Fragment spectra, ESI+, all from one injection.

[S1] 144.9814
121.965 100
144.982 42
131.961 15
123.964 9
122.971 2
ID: Likely inorganic or metal-containing ion. (p = 0.80). Retention time: 13.6 min.

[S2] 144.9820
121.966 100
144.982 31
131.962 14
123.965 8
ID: Likely inorganic or metal-containing ion. (p = 0.80). Retention time: 13.7 min.

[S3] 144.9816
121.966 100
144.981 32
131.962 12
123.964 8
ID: Likely inorganic or metal-containing ion. (p = 0.80). Retention time: 13.7 min.

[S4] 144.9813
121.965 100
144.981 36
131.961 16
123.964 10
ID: Likely inorganic or metal-containing ion. (p = 0.80). Retention time: 13.7 min.

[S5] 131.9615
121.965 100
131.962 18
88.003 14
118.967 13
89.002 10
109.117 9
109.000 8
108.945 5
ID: Likely inorganic or metal-containing ion. A better scan would help confirm this. (p = 0.78). Retention time: 13.6 min.

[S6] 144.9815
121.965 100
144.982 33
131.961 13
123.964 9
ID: Likely inorganic or metal-containing ion. (p = 0.80). Retention time: 13.6 min.

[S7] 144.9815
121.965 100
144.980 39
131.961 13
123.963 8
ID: Likely inorganic or metal-containing ion. (p = 0.80). Retention time: 13.6 min.

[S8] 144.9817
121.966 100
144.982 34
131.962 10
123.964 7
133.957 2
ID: Likely inorganic or metal-containing ion. (p = 0.80). Retention time: 13.7 min.

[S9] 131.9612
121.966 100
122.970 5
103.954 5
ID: Likely inorganic or metal-containing ion. (p = 0.80). Retention time: 13.6 min.

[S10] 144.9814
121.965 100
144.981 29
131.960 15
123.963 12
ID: Likely inorganic or metal-containing ion. (p = 0.80). Retention time: 13.6 min.

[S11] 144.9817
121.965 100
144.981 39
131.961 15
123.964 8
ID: Likely inorganic or metal-containing ion. (p = 0.80). Retention time: 13.6 min.

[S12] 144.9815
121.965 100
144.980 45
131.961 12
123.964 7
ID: Likely inorganic or metal-containing ion. (p = 0.80). Retention time: 13.6 min.

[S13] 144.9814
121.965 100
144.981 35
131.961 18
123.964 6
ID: Likely inorganic or metal-containing ion. (p = 0.80). Retention time: 13.6 min.

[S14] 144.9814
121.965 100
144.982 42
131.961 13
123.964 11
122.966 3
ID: Likely inorganic or metal-containing ion. (p = 0.80). Retention time: 13.7 min.

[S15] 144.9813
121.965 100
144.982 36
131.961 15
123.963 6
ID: Likely inorganic or metal-containing ion. (p = 0.80). Retention time: 13.7 min.

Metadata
Sample origin: Citrus medica
Acquired on: maXis 4G
Study design: Leaf metabolomics of Valencia orange and Citron plants in relation to huanglongbing (HLB, citrus greening) infection. Healthy, symptomatic and asymptomatic infected leaves are compared in ethanol extracts.
Preparation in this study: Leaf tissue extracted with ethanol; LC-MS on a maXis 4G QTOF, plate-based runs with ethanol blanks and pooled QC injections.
Extract: ethanol
Material: leaf
Strain: Citron
Study: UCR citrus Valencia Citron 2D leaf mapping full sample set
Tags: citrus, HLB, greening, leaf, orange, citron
